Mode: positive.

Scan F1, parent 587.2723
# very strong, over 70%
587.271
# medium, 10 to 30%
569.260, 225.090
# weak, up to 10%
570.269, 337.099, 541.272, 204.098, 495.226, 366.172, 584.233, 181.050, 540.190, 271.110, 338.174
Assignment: Mass differences fit H2O to 569.260. No formula scored well. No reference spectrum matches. Retention 2.5 min.

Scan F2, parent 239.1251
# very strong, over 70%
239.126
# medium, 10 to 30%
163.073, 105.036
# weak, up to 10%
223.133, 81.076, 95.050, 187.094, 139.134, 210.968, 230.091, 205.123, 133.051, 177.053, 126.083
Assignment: Ion formula probably C11H20NaO4+. A better scan would help confirm this. Retention 2.5 min.

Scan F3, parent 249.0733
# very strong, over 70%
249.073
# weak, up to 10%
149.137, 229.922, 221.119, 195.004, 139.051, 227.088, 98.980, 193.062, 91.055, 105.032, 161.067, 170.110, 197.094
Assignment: Ion formula probably C11H14NaO5+. A better scan would help confirm this. Retention 2.5 min.

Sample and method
Sample origin: Homo sapiens
Mass spectrometer: maXis
Sample metadata: material: feces
Study: Danone fermentation study
